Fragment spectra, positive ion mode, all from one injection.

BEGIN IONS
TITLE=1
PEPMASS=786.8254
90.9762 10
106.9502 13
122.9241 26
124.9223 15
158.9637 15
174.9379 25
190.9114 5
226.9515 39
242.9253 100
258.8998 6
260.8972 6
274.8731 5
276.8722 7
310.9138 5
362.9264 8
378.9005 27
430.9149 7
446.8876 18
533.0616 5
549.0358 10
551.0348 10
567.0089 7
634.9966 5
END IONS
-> Likely salt cluster ion: C11H7O18F6Na9K+. RT 46 s.

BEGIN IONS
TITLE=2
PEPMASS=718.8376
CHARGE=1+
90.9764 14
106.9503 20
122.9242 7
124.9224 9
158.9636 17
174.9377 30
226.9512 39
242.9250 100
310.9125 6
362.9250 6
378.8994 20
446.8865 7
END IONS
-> Likely salt cluster ion: C10H10O20Na10K+. RT 46 s.

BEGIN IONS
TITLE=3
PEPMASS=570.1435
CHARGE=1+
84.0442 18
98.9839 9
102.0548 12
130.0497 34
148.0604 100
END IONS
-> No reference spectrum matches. Candidate ion formulas, none certain: C17H33NO18P+ (score 0.68, explains 97%); C22H29NNaO15+ (score 0.31, explains 97%). Under C17H33NO18P+: peaks explained: 148.0604 C5H10NO4+, 130.0497 C5H8NO3+, 102.0548 C4H8NO2+, 98.9839 H4O4P+, 84.0442 C4H6NO+. RT 49 s.

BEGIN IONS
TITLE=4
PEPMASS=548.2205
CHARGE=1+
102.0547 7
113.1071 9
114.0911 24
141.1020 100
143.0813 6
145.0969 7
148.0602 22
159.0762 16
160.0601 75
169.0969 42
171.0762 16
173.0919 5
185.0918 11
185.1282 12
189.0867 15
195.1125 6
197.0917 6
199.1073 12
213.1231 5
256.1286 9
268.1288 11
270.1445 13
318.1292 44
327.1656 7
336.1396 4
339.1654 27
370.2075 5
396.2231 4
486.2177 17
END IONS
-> Ion C21H34N5O12+, likely [M+H]+ of C21H33N5O12; structure open. RT 51 s.
Fragment ions: 102.0547 = C4H8NO2+ | 113.1071 = C6H13N2+ | 114.0911 = C6H12NO+ | 141.1020 = C7H13N2O+ | 143.0813 = C6H11N2O2+ | 145.0969 = C6H13N2O2+ | 148.0602 = C5H10NO4+ | 159.0762 = C6H11N2O3+ | 160.0601 = C6H10NO4+ | 169.0969 = C8H13N2O2+ | 171.0762 = C7H11N2O3+ | 173.0919 = C7H13N2O3+ | 185.0918 = C8H13N2O3+ | 185.1282 = C9H17N2O2+ | 189.0867 = C7H13N2O4+ | 195.1125 = C10H15N2O2+ | 197.0917 = C9H13N2O3+ | 199.1073 = C9H15N2O3+ | 213.1231 = C10H17N2O3+ | 256.1286 = C11H18N3O4+ | 268.1288 = C12H18N3O4+ | 270.1445 = C12H20N3O4+ | 318.1292 = C12H20N3O7+ | 327.1656 = C14H23N4O5+ | 336.1396 = C12H22N3O8+ | 486.2177 = C20H32N5O9+ (loss of CH2O3)

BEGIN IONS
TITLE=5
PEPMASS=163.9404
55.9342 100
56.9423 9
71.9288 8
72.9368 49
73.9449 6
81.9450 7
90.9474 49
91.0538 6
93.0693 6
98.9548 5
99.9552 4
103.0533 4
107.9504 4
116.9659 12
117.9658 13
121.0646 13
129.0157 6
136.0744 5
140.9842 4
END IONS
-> Reads as inorganic or metal-containing ion. RT 33 s.

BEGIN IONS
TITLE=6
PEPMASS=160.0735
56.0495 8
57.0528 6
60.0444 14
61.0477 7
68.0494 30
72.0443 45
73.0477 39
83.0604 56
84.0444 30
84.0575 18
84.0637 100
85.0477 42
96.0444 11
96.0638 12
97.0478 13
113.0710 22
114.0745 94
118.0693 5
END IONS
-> Best ion formula, uncertain: C8H11NNaO+. Another ion of the same compound would help confirm this. Much of the strong signal is not assigned to this ion. RT 49 s.

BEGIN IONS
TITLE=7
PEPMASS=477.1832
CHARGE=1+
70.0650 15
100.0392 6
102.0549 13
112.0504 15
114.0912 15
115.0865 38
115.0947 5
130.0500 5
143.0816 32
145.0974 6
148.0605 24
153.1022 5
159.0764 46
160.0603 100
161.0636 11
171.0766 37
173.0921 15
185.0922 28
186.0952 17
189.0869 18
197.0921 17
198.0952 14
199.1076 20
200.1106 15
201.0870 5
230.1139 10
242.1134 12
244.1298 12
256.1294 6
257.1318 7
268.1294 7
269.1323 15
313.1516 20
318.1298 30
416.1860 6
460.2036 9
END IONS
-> Best ion formula, uncertain: C18H29N4O11+. RT 51 s.
Fragment ions: 70.0650 = C4H8N+ | 100.0392 = C4H6NO2+ | 102.0549 = C4H8NO2+ | 112.0504 = C4H6N3O+ | 114.0912 = C6H12NO+ | 115.0865 = C5H11N2O+ | 130.0500 = C5H8NO3+ | 143.0816 = C6H11N2O2+ | 145.0974 = C6H13N2O2+ | 148.0605 = C5H10NO4+ | 153.1022 = C8H13N2O+ | 159.0764 = C6H11N2O3+ | 160.0603 = C6H10NO4+ | 171.0766 = C7H11N2O3+ | 173.0921 = C7H13N2O3+ | 185.0922 = C8H13N2O3+ | 189.0869 = C7H13N2O4+ | 197.0921 = C9H13N2O3+ | 199.1076 = C9H15N2O3+ | 201.0870 = C8H13N2O4+ | 230.1139 = C9H16N3O4+ | 242.1134 = C10H16N3O4+ | 256.1294 = C11H18N3O4+ | 268.1294 = C12H18N3O4+ | 313.1516 = C15H23NO6+• | 318.1298 = C12H20N3O7+
Ranked candidates: COC(=O)C(CC(=O)O)NC(=O)C(C)NC(=O)C(C)NC(=O)C(CC(=O)O)NC(=O)C(C)O as [M+H]+ (in silico) 11% | O=C(O)CN(CCN(CCN(CC(=O)O)CC(=O)O)CC(=O)O)CCN(CC(=O)O)CC(=O)O as [M+H-H2O]+ 3% | other 86%

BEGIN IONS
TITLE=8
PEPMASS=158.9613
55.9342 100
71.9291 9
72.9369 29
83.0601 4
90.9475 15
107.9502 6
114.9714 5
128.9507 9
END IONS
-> Reads as inorganic or metal-containing ion. RT 33 s.

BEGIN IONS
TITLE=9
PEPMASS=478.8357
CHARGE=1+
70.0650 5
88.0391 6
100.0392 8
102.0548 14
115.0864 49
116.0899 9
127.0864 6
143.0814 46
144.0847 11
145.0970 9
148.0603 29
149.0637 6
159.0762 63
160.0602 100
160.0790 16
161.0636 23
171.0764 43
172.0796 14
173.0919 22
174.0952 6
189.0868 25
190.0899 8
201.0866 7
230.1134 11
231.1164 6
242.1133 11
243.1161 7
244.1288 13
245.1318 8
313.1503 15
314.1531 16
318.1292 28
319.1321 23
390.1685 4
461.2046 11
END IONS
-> Reads as inorganic or metal-containing ion. A better scan would help confirm this. RT 47 s.

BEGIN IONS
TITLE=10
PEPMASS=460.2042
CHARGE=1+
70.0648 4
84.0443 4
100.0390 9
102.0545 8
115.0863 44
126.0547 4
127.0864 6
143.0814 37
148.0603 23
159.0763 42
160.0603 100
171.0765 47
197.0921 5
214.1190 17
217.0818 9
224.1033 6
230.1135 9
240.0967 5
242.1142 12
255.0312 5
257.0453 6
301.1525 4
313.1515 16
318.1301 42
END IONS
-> Best ion formula, uncertain: C18H30N5O9+. Another ion of the same compound would help confirm this. RT 48 s.
Fragment ions: 70.0648 = C4H8N+ | 84.0443 = C4H6NO+ | 100.0390 = C4H6NO2+ | 102.0545 = C4H8NO2+ | 115.0863 = C5H11N2O+ | 126.0547 = C6H8NO2+ | 127.0864 = C6H11N2O+ | 143.0814 = C6H11N2O2+ | 148.0603 = C5H10NO4+ | 159.0763 = C6H11N2O3+ | 160.0603 = C6H10NO4+ | 171.0765 = C7H11N2O3+ | 197.0921 = C9H13N2O3+ | 214.1190 = C9H16N3O3+ | 217.0818 = C8H13N2O5+ | 224.1033 = C10H14N3O3+ | 230.1135 = C9H16N3O4+ | 240.0967 = C10H14N3O4+ | 242.1142 = C12H18O5+• | 313.1515 = C15H23NO6+• | 318.1301 = C14H22O8+•

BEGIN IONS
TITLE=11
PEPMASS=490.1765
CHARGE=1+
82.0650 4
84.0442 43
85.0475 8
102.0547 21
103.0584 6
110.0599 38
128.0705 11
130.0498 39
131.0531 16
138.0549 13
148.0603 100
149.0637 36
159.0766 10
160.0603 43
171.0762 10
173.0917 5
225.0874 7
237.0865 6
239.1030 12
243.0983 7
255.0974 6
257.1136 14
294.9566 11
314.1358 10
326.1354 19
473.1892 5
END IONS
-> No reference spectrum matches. No formula scored well. Small ions: 171.0762 C7H11N2O3+, 160.0603 C6H10NO4+, 148.0603 C5H10NO4+, 138.0549 C7H8NO2+, 130.0498 C5H8NO3+, 128.0705 C6H10NO2+, 110.0599 C6H8NO+, 102.0547 C4H8NO2+, 84.0442 C4H6NO+. Possible markers: 84.0442 (glutamate or glutamine fragment). RT 50 s.

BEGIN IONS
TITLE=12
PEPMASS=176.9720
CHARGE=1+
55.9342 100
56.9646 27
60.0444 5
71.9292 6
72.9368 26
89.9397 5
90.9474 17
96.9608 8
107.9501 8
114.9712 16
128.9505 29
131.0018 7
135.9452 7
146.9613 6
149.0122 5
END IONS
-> Reads as inorganic or metal-containing ion. RT 40 s.

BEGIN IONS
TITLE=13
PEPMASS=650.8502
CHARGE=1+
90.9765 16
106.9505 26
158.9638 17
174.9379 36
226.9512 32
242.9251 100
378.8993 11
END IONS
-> Reads as inorganic or metal-containing ion. RT 46 s.

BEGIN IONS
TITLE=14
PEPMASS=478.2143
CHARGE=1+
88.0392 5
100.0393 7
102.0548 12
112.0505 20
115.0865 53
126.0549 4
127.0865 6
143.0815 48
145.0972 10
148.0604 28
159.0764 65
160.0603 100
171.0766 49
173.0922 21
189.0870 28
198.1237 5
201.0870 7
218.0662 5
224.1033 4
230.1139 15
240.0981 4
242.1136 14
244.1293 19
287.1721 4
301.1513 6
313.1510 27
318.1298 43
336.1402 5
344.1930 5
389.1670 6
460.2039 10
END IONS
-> Ion C18H32N5O10+, likely [M+H]+ of C18H31N5O10; structure open. RT 48 s.
Fragment ions: 88.0392 = C3H6NO2+ | 100.0393 = C4H6NO2+ | 102.0548 = C4H8NO2+ | 112.0505 = C4H6N3O+ | 115.0865 = C5H11N2O+ | 126.0549 = C6H8NO2+ | 127.0865 = C6H11N2O+ | 143.0815 = C6H11N2O2+ | 145.0972 = C6H13N2O2+ | 148.0604 = C5H10NO4+ | 159.0764 = C6H11N2O3+ | 160.0603 = C6H10NO4+ | 171.0766 = C7H11N2O3+ | 173.0922 = C7H13N2O3+ | 189.0870 = C7H13N2O4+ | 198.1237 = C9H16N3O2+ | 201.0870 = C8H13N2O4+ | 224.1033 = C10H14N3O3+ | 230.1139 = C9H16N3O4+ | 240.0981 = C10H14N3O4+ | 242.1136 = C10H16N3O4+ | 244.1293 = C10H18N3O4+ | 318.1298 = C12H20N3O7+ | 336.1402 = C12H22N3O8+ | 344.1930 = C14H26N5O5+ | 460.2039 = C18H30N5O9+ (loss of H2O)

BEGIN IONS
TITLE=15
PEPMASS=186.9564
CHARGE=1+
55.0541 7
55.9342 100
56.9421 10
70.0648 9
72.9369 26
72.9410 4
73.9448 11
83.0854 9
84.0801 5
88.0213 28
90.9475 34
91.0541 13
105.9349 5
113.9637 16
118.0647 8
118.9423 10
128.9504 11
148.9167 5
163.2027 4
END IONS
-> Reads as inorganic or metal-containing ion. RT 33 s.

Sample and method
Organism: Amycolatopsis japonicum
Mass spectrometer: Orbitrap ID-X
Preparation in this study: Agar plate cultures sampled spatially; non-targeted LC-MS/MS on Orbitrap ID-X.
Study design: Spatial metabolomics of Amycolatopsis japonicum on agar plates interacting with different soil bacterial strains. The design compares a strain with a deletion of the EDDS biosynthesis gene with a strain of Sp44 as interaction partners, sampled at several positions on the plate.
Setting: agar plate
Data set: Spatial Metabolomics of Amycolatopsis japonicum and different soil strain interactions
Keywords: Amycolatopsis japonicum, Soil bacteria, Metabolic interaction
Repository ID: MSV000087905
